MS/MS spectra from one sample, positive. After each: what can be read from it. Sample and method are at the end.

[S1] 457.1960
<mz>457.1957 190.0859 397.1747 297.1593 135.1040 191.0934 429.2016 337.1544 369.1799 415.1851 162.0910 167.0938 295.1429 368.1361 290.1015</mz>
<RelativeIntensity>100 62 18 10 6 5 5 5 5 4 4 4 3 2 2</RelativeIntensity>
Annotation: Likely formula C24H28N2O7 ([M+H]+, ion C24H29N2O7+). tR 3.5 min.
Peaks:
m/z 457.1957 C24H29N2O7+ (precursor)
m/z 429.2016 C23H29N2O6+ loss of CO
m/z 415.1851 C22H27N2O6+ loss of C2H2O
m/z 397.1747 C22H25N2O5+ loss of C2H4O2
m/z 369.1799 C21H25N2O4+ loss of C3H4O3
m/z 337.1544 C20H21N2O3+ loss of C4H8O4
m/z 297.1593 C18H21N2O2+ loss of C6H8O5
m/z 295.1429 C18H19N2O2+ loss of C6H10O5
m/z 190.0859 C11H12NO2+
m/z 162.0910 C10H12NO+

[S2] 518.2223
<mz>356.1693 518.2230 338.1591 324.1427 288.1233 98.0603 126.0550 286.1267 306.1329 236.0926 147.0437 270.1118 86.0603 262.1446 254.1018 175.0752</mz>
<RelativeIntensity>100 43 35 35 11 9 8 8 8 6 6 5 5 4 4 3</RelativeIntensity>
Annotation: Ion formula probably C23H36NO12+. tR 3.5 min.
Peaks:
m/z 518.2230 C23H36NO12+ (precursor)
m/z 356.1693 C17H26NO7+ loss of C6H10O5
m/z 338.1591 C17H24NO6+ loss of C6H12O6
m/z 306.1329 C16H20NO5+
m/z 270.1118 C16H16NO3+
m/z 262.1446 C15H20NO3+
m/z 236.0926 C12H14NO4+
m/z 147.0437 C9H7O2+
m/z 126.0550 C6H8NO2+
m/z 98.0603 C5H8NO+
m/z 86.0603 C4H8NO+

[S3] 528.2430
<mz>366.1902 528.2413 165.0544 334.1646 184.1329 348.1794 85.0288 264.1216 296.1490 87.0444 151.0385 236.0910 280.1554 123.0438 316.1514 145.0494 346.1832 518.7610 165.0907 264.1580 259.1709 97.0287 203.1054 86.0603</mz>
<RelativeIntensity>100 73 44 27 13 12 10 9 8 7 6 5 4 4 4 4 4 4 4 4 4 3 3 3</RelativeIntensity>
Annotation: Likely formula C25H37NO11 ([M+H]+, ion C25H38NO11+). tR 3.5 min.
Peaks:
m/z 528.2413 C25H38NO11+ (precursor)
m/z 366.1902 C19H28NO6+ loss of C6H10O5
m/z 348.1794 C19H26NO5+ loss of C6H12O6
m/z 334.1646 C18H24NO5+ loss of C7H14O6
m/z 296.1490 C15H22NO5+
m/z 280.1554 C15H22NO4+
m/z 236.0910 C12H14NO4+
m/z 184.1329 C10H18NO2+
m/z 165.0544 C9H9O3+
m/z 151.0385 C8H7O3+
m/z 145.0494 C6H9O4+
m/z 123.0438 C7H7O2+
m/z 87.0444 C4H7O2+
m/z 85.0288 C4H5O2+
Structure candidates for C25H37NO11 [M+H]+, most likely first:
12% C=CC1C(OC2OC(CO)C(O)C(O)C2O)OC=C(C(=O)OC)C1C=CC1CCCN1CCCC(=O)O (in silico)
88% not listed

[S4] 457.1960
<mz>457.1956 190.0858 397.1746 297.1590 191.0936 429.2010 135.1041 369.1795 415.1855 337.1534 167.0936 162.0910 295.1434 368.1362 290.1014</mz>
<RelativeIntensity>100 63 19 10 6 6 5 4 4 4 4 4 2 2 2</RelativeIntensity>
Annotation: Likely formula C24H28N2O7 ([M+H]+, ion C24H29N2O7+). tR 3.5 min.
Peaks:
m/z 457.1956 C24H29N2O7+ (precursor)
m/z 429.2010 C23H29N2O6+ loss of CO
m/z 415.1855 C22H27N2O6+ loss of C2H2O
m/z 397.1746 C22H25N2O5+ loss of C2H4O2
m/z 369.1795 C21H25N2O4+ loss of C3H4O3
m/z 337.1534 C20H21N2O3+ loss of C4H8O4
m/z 297.1590 C18H21N2O2+ loss of C6H8O5
m/z 190.0858 C11H12NO2+
m/z 162.0910 C10H12NO+

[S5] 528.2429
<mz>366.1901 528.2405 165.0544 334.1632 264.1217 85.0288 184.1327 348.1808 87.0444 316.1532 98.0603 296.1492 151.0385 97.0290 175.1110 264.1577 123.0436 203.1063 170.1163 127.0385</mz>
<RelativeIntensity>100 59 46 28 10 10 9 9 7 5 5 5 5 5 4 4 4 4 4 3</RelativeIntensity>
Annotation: Formula candidates: C25H38NO11+, score 0.68. If C25H38NO11+: peaks explained: 366.1901 C19H28NO6+, 348.1808 C19H26NO5+, 316.1532 C18H22NO4+, 296.1492 C15H22NO5+, 184.1327 C10H18NO2+, 175.1110 C12H15O+, 165.0544 C9H9O3+, 151.0385 C8H7O3+, 123.0436 C7H7O2+, 97.0290 C5H5O2+, 87.0444 C4H7O2+, 85.0288 C4H5O2+. Mass differences fit C6H10O5 to 366.1901. tR 3.5 min.

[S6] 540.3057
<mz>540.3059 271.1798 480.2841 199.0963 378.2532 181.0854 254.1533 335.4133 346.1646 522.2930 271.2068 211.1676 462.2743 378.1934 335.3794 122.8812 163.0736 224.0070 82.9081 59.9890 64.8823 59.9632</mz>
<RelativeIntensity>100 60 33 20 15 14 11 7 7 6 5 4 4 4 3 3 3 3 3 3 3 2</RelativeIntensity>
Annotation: Ion formula probably C30H42N3O6+. tR 3.5 min.
Peaks:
m/z 540.3059 C30H42N3O6+ (precursor)
m/z 480.2841 C28H38N3O4+ loss of C2H4O2
m/z 462.2743 C28H36N3O3+ loss of C2H6O3
m/z 378.2532 C24H32N3O+ loss of C6H10O5
m/z 346.1646 C19H24NO5+ loss of C11H18N2O
m/z 271.2068 C19H27O+
m/z 271.1798 C17H23N2O+
m/z 254.1533 C17H20NO+
m/z 199.0963 C10H15O4+
m/z 181.0854 C10H13O3+

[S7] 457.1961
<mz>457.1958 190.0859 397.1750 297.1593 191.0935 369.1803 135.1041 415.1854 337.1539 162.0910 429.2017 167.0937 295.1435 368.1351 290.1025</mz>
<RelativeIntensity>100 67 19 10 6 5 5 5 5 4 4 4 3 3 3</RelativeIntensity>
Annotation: Likely formula C24H28N2O7 ([M+H]+, ion C24H29N2O7+). tR 3.5 min.
Peaks:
m/z 457.1958 C24H29N2O7+ (precursor)
m/z 429.2017 C23H29N2O6+ loss of CO
m/z 415.1854 C22H27N2O6+ loss of C2H2O
m/z 397.1750 C22H25N2O5+ loss of C2H4O2
m/z 369.1803 C21H25N2O4+ loss of C3H4O3
m/z 337.1539 C20H21N2O3+ loss of C4H8O4
m/z 297.1593 C18H21N2O2+ loss of C6H8O5
m/z 295.1435 C18H19N2O2+ loss of C6H10O5
m/z 190.0859 C11H12NO2+
m/z 162.0910 C10H12NO+

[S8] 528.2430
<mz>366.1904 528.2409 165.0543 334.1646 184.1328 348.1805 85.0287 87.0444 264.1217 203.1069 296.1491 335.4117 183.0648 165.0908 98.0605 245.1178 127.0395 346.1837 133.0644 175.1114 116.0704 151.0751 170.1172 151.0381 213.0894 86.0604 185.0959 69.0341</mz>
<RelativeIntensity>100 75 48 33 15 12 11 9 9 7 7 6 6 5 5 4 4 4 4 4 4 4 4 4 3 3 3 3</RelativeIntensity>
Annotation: Formula candidates: C25H38NO11+, score 0.69. If C25H38NO11+: assigned ions: 366.1904 C19H28NO6+, 348.1805 C19H26NO5+, 334.1646 C18H24NO5+, 296.1491 C15H22NO5+, 245.1178 C15H17O3+, 203.1069 C13H15O2+, 184.1328 C10H18NO2+, 183.0648 C9H11O4+, 175.1114 C12H15O+, 165.0908 C10H13O2+, 165.0543 C9H9O3+, 133.0644 C9H9O+, 127.0395 C6H7O3+, 87.0444 C4H7O2+, 85.0287 C4H5O2+. Mass differences fit C6H10O5 to 366.1904, C6H12O6 to 348.1805. tR 3.5 min.

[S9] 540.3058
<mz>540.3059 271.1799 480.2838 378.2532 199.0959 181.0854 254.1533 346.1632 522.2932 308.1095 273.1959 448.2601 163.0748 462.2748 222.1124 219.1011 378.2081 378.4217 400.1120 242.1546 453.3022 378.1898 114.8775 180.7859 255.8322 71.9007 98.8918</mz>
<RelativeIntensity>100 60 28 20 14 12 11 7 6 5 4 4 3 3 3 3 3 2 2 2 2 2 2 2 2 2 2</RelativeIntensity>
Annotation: Ion formula probably C30H42N3O6+. tR 3.5 min.
Peaks:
m/z 540.3059 C30H42N3O6+ (precursor)
m/z 480.2838 C28H38N3O4+ loss of C2H4O2
m/z 462.2748 C28H36N3O3+ loss of C2H6O3
m/z 448.2601 C27H34N3O3+ loss of C3H8O3
m/z 378.2532 C24H32N3O+ loss of C6H10O5
m/z 378.2081 C24H28NO3+ loss of C6H14N2O3
m/z 273.1959 C17H25N2O+
m/z 271.1799 C17H23N2O+
m/z 254.1533 C17H20NO+
m/z 242.1546 C16H20NO+
m/z 222.1124 C12H16NO3+
m/z 219.1011 C13H15O3+
m/z 199.0959 C10H15O4+
m/z 181.0854 C10H13O3+
m/z 163.0748 C10H11O2+

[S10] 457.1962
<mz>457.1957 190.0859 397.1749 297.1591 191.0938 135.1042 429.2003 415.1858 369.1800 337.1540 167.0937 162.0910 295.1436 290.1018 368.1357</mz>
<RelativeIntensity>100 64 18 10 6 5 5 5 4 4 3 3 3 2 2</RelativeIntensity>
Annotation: Likely formula C24H28N2O7 ([M+H]+, ion C24H29N2O7+). tR 3.5 min.
Peaks:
m/z 457.1957 C24H29N2O7+ (precursor)
m/z 429.2003 C23H29N2O6+ loss of CO
m/z 415.1858 C22H27N2O6+ loss of C2H2O
m/z 397.1749 C22H25N2O5+ loss of C2H4O2
m/z 369.1800 C21H25N2O4+ loss of C3H4O3
m/z 337.1540 C20H21N2O3+ loss of C4H8O4
m/z 297.1591 C18H21N2O2+ loss of C6H8O5
m/z 295.1436 C18H19N2O2+ loss of C6H10O5
m/z 190.0859 C11H12NO2+
m/z 162.0910 C10H12NO+

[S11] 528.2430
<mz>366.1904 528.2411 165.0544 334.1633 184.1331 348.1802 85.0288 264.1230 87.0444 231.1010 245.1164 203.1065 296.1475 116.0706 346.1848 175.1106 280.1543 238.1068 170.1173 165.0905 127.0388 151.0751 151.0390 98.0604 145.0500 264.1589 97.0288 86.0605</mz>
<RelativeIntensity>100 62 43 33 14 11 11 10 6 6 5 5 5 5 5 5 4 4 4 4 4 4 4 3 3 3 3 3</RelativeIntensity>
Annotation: Formula candidates: C25H38NO11+, score 0.70. If C25H38NO11+: peaks explained: 366.1904 C19H28NO6+, 348.1802 C19H26NO5+, 346.1848 C16H28NO7+, 280.1543 C15H22NO4+, 264.1230 C14H18NO4+, 245.1164 C15H17O3+, 238.1068 C12H16NO4+, 231.1010 C14H15O3+, 203.1065 C13H15O2+, 184.1331 C10H18NO2+, 170.1173 C9H16NO2+, 165.0544 C9H9O3+, 87.0444 C4H7O2+, 85.0288 C4H5O2+. Mass differences fit C6H10O5 to 366.1904, C6H12O6 to 348.1802. tR 3.5 min.

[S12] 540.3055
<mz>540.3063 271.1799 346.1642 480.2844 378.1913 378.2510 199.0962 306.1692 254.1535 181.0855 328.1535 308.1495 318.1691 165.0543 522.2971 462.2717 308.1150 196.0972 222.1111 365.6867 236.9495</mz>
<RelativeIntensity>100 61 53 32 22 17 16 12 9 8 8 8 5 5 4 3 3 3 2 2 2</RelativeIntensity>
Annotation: Ion formula probably C30H42N3O6+. tR 3.5 min.
Peaks:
m/z 540.3063 C30H42N3O6+ (precursor)
m/z 522.2971 C30H40N3O5+ loss of H2O
m/z 480.2844 C28H38N3O4+ loss of C2H4O2
m/z 378.2510 C21H34N2O4+•
m/z 378.1913 C20H28NO6+ loss of C10H14N2
m/z 346.1642 C19H24NO5+ loss of C11H18N2O
m/z 328.1535 C19H22NO4+
m/z 318.1691 C18H24NO4+
m/z 308.1495 C16H22NO5+
m/z 306.1692 C17H24NO4+
m/z 271.1799 C17H23N2O+
m/z 254.1535 C17H20NO+
m/z 199.0962 C10H15O4+
m/z 196.0972 C10H14NO3+
m/z 181.0855 C10H13O3+
m/z 165.0543 C9H9O3+

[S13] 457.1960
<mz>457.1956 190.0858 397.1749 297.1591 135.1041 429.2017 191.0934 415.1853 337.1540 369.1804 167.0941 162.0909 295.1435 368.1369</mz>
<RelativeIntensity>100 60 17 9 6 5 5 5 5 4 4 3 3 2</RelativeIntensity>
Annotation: Likely formula C24H28N2O7 ([M+H]+, ion C24H29N2O7+). tR 3.5 min.
Peaks:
m/z 457.1956 C24H29N2O7+ (precursor)
m/z 429.2017 C23H29N2O6+ loss of CO
m/z 415.1853 C22H27N2O6+ loss of C2H2O
m/z 397.1749 C22H25N2O5+ loss of C2H4O2
m/z 369.1804 C21H25N2O4+ loss of C3H4O3
m/z 337.1540 C20H21N2O3+ loss of C4H8O4
m/z 297.1591 C18H21N2O2+ loss of C6H8O5
m/z 295.1435 C18H19N2O2+ loss of C6H10O5
m/z 190.0858 C11H12NO2+
m/z 162.0909 C10H12NO+

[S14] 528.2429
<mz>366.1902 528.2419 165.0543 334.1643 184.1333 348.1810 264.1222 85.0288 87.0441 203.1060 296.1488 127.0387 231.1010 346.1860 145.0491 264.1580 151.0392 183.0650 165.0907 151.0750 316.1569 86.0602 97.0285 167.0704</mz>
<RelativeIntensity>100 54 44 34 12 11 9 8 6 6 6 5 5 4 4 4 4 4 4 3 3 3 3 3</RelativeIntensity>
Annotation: Likely formula C25H37NO11 ([M+H]+, ion C25H38NO11+). tR 3.5 min.
Peaks:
m/z 528.2419 C25H38NO11+ (precursor)
m/z 366.1902 C19H28NO6+ loss of C6H10O5
m/z 348.1810 C19H26NO5+ loss of C6H12O6
m/z 346.1860 C16H28NO7+ loss of C9H10O4
m/z 334.1643 C18H24NO5+ loss of C7H14O6
m/z 296.1488 C15H22NO5+
m/z 264.1222 C14H18NO4+
m/z 231.1010 C14H15O3+
m/z 203.1060 C13H15O2+
m/z 184.1333 C10H18NO2+
m/z 165.0543 C9H9O3+
m/z 145.0491 C6H9O4+
m/z 127.0387 C6H7O3+
m/z 87.0441 C4H7O2+
m/z 85.0288 C4H5O2+
Structure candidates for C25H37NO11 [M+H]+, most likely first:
12% C=CC1C(OC2OC(CO)C(O)C(O)C2O)OC=C(C(=O)OC)C1C=CC1CCCN1CCCC(=O)O (in silico)
88% not listed

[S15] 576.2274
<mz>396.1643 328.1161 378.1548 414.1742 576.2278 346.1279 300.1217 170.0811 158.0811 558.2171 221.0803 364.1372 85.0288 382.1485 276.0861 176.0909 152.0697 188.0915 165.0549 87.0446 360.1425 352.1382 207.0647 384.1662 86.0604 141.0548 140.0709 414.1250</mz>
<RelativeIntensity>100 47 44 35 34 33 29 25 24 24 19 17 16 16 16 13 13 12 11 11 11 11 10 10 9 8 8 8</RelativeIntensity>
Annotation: Likely formula C25H37NO14 ([M+H]+, ion C25H38NO14+). tR 3.5 min.
Peaks:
m/z 576.2278 C25H38NO14+ (precursor)
m/z 558.2171 C25H36NO13+ loss of H2O
m/z 414.1250 C14H24NO13+ loss of C11H14O
m/z 396.1643 C19H26NO8+ loss of C6H12O6
m/z 384.1662 C18H26NO8+ loss of C7H12O6
m/z 382.1485 C18H24NO8+ loss of C7H14O6
m/z 378.1548 C19H24NO7+ loss of C6H14O7
m/z 364.1372 C15H24O10+•
m/z 360.1425 C16H24O9+•
m/z 352.1382 C17H22NO7+
m/z 346.1279 C15H22O9+•
m/z 328.1161 C15H20O8+•
m/z 300.1217 C14H20O7+•
m/z 276.0861 C14H14NO5+
m/z 221.0803 C12H13O4+
m/z 207.0647 C11H11O4+
m/z 188.0915 C8H14NO4+
m/z 176.0909 C7H14NO4+
m/z 170.0811 C8H12NO3+
m/z 165.0549 C9H9O3+
m/z 158.0811 C7H12NO3+
m/z 141.0548 C7H9O3+
m/z 140.0709 C7H10NO2+
m/z 87.0446 C4H7O2+
m/z 86.0604 C4H8NO+
m/z 85.0288 C4H5O2+

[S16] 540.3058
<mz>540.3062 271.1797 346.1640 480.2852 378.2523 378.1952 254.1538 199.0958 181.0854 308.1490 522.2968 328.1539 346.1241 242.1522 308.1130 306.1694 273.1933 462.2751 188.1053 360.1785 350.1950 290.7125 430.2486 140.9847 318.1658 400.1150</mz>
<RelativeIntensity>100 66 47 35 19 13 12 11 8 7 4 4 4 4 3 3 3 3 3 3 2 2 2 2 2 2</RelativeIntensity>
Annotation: Ion formula probably C30H42N3O6+. tR 3.6 min.
Peaks:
m/z 540.3062 C30H42N3O6+ (precursor)
m/z 522.2968 C30H40N3O5+ loss of H2O
m/z 480.2852 C28H38N3O4+ loss of C2H4O2
m/z 462.2751 C28H36N3O3+ loss of C2H6O3
m/z 378.2523 C21H34N2O4+•
m/z 378.1952 C23H26N2O3+•
m/z 346.1640 C19H24NO5+ loss of C11H18N2O
m/z 328.1539 C19H22NO4+
m/z 308.1490 C16H22NO5+
m/z 308.1130 C15H18NO6+
m/z 306.1694 C17H24NO4+
m/z 271.1797 C17H23N2O+
m/z 254.1538 C17H20NO+
m/z 199.0958 C10H15O4+
m/z 181.0854 C10H13O3+

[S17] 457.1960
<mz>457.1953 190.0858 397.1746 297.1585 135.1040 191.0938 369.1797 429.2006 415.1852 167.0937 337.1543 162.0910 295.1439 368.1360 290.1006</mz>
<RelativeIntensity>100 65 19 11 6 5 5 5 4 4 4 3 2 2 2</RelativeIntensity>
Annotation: Likely formula C24H28N2O7 ([M+H]+, ion C24H29N2O7+). tR 3.6 min.
Peaks:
m/z 457.1953 C24H29N2O7+ (precursor)
m/z 429.2006 C23H29N2O6+ loss of CO
m/z 415.1852 C22H27N2O6+ loss of C2H2O
m/z 397.1746 C22H25N2O5+ loss of C2H4O2
m/z 369.1797 C21H25N2O4+ loss of C3H4O3
m/z 337.1543 C20H21N2O3+ loss of C4H8O4
m/z 297.1585 C18H21N2O2+ loss of C6H8O5
m/z 190.0858 C11H12NO2+
m/z 162.0910 C10H12NO+

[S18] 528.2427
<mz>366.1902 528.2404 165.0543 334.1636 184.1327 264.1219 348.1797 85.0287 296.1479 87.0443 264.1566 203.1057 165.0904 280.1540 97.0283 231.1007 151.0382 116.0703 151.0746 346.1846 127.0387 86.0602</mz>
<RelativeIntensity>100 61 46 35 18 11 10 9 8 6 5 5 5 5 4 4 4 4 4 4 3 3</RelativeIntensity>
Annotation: Mass differences fit C6H10O5 to 366.1902, C6H12O6 to 348.1797. By mass alone: 87.0443 C4H7O2+, 85.0287 C4H5O2+. tR 3.6 min.

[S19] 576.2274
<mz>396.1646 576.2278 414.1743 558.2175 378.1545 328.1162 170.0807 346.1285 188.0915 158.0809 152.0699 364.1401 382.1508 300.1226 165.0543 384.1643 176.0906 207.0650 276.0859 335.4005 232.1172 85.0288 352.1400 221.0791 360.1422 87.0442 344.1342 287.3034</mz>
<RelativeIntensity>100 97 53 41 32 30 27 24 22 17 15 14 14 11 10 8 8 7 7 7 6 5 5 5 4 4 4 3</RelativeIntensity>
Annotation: Likely formula C25H37NO14 ([M+H]+, ion C25H38NO14+). tR 3.6 min.
Peaks:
m/z 576.2278 C25H38NO14+ (precursor)
m/z 558.2175 C25H36NO13+ loss of H2O
m/z 396.1646 C19H26NO8+ loss of C6H12O6
m/z 384.1643 C18H26NO8+ loss of C7H12O6
m/z 382.1508 C18H24NO8+ loss of C7H14O6
m/z 378.1545 C19H24NO7+ loss of C6H14O7
m/z 364.1401 C18H22NO7+
m/z 352.1400 C17H22NO7+
m/z 328.1162 C15H20O8+•
m/z 300.1226 C17H18NO4+
m/z 276.0859 C14H14NO5+
m/z 232.1172 C10H18NO5+
m/z 207.0650 C11H11O4+
m/z 188.0915 C8H14NO4+
m/z 170.0807 C8H12NO3+
m/z 165.0543 C9H9O3+
m/z 158.0809 C7H12NO3+
m/z 152.0699 C8H10NO2+
m/z 85.0288 C4H5O2+

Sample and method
Organism: Catharanthus roseus
Mass spectrometer: Orbitrap Fusion
Study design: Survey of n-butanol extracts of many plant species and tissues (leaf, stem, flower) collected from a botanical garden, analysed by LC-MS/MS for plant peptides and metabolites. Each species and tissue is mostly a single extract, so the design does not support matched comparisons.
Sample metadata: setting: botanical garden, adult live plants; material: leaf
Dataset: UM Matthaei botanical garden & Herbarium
